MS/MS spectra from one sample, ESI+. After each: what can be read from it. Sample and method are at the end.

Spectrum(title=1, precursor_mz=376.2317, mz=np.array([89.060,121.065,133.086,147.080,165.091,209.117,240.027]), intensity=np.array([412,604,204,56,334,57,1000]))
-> The ion is C18H34NO7+. Likely class: Phenol ethers. Confidence 0.97. It comes off at 19.0 min.
Assigned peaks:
89.060: C4H9O2+
121.065: C8H9O+
133.086: C6H13O3+
147.080: C10H11O+
165.091: C10H13O2+

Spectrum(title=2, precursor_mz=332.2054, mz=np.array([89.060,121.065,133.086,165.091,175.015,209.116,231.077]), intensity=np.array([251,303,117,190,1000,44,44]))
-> Ion formula probably C16H30NO6+. This scan alone may not settle the call. Much of the strong signal is not assigned to this ion. It comes off at 18.9 min.

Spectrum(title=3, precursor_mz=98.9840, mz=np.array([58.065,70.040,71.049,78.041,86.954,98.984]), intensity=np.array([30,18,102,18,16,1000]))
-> Not annotated. It comes off at 19.6 min.

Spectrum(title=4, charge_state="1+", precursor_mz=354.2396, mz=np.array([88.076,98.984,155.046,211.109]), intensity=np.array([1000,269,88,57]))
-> Candidate ion formulas, none certain: C16H37NO5P+, score 0.37. Fragments with one fitting formula: 88.076 C4H10NO+. It comes off at 19.2 min.

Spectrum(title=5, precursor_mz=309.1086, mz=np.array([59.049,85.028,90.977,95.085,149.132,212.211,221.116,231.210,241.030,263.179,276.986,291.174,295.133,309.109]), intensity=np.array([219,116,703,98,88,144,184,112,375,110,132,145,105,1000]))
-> Ion formula probably C14H22KO5+. This ion alone may not settle the call. It comes off at 19.7 min.

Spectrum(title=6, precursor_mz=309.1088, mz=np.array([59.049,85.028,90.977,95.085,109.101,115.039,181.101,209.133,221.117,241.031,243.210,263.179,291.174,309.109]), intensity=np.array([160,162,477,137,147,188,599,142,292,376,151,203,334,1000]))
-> The ion is C14H22KO5+. This ion alone may not settle the call. It comes off at 19.3 min.

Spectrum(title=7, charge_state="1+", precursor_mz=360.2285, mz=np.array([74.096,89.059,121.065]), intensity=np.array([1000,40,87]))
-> Candidate ion formulas, none certain: C20H30N3O3+, score 0.11; C18H35NO4P+, score 0.10. Fragments with one fitting formula: 121.065 C8H9O+, 74.096 C4H12N+. It comes off at 18.9 min.

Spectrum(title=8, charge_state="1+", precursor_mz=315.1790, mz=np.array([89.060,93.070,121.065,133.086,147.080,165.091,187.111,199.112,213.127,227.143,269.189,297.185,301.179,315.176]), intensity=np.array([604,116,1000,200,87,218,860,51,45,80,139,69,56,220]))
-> Tentatively 2-[2-[2-[2-(2-phenoxyethoxy)ethoxy]ethoxy]ethoxy]ethanol, OCCOCCOCCOCCOCCOc1ccccc1 or a related isomer (C16H26O6, [M+H]+). Likely class: Phenol ethers. Confidence 0.52. It comes off at 19.4 min.
Chance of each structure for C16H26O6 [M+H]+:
2-[2-[2-[2-(2-phenoxyethoxy)ethoxy]ethoxy]ethoxy]ethanol, OCCOCCOCCOCCOCCOc1ccccc1, p=0.40
not listed, p=0.60
Assigned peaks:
89.060: C4H9O2+
93.070: C7H9+
121.065: C8H9O+
133.086: C6H13O3+
147.080: C10H11O+
165.091: C10H13O2+
187.111: C13H15O+
199.112: C14H15O+
213.127: C15H17O+
315.176: precursor

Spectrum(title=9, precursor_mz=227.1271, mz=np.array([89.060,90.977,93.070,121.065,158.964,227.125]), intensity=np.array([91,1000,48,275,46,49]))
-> The ion is C12H19O4+. Much of the strong signal is not assigned to this ion. It comes off at 19.3 min.

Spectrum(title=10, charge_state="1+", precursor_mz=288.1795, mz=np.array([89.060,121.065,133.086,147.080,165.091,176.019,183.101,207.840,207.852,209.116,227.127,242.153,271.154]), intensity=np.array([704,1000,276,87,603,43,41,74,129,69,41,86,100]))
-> [M+NH4]+ of C14H22O5, probably 2-[2-[2-(2-phenoxyethoxy)ethoxy]ethoxy]ethanol, OCCOCCOCCOCCOc1ccccc1. Likely class: Phenol ethers. Confidence 0.74. It comes off at 19.7 min.
Chance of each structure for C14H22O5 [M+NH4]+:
2-[2-[2-(2-phenoxyethoxy)ethoxy]ethoxy]ethanol, OCCOCCOCCOCCOc1ccccc1, p=0.74
not listed, p=0.26
Assigned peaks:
89.060: C4H9O2+ from *CCOCCO
121.065: C8H9O+ from *CCOc1ccccc1
133.086: C6H13O3+ from *CCOCCOCCO
147.080: C10H11O+
183.101: C10H15O3+ from *OCCOCCOc1ccccc1
209.116: C12H17O3+ from *CCOCCOCCOc1ccccc1
227.127: C12H19O4+ from *OCCOCCOCCOc1ccccc1
271.154: C14H23O5+ loss of NH3

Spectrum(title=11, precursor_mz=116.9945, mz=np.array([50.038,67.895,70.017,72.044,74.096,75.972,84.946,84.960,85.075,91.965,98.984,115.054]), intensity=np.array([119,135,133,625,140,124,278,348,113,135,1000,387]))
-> Mass differences fit H2O to 98.984. It comes off at 19.2 min.

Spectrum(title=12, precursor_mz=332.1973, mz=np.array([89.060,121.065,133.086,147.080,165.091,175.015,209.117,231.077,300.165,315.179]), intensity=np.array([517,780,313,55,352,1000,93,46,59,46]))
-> Candidate ion formulas, none certain: C16H31NO4P+, score 0.11. Fragments with one fitting formula: 133.086 C6H13O3+, 121.065 C8H9O+, 89.060 C4H9O2+. Possible markers: 133.086 (polyethylene glycol unit), 89.060 (polyethylene glycol unit). It comes off at 18.8 min.

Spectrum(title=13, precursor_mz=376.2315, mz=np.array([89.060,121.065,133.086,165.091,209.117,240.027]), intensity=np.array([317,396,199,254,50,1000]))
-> The ion is C18H34NO7+. Likely class: Phenol ethers. Confidence 0.97. It comes off at 19.5 min.
Assigned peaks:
89.060: C4H9O2+
121.065: C8H9O+
133.086: C6H13O3+
165.091: C10H13O2+

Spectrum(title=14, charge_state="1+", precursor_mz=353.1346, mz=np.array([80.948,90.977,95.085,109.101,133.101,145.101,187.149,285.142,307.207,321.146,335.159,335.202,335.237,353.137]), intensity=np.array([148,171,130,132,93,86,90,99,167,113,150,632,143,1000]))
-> Ion formula probably C16H26KO6+. This ion alone may not settle the call. It comes off at 19.0 min.

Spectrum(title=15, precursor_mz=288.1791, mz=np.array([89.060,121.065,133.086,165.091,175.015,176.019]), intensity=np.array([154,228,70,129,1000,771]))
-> Ion formula probably C14H26NO5+. This scan alone may not settle the call. Much of the strong signal is not assigned to this ion. It comes off at 19.0 min.

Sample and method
MS platform: Q Exactive HF
Study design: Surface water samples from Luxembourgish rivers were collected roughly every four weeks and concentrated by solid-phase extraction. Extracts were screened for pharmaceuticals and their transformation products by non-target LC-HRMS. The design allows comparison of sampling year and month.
Method: LC-HRMS Q Exactive HF, positive mode
Extract: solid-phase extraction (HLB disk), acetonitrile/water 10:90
Setting: river, Luxembourg monitoring
Material: river surface water
Title: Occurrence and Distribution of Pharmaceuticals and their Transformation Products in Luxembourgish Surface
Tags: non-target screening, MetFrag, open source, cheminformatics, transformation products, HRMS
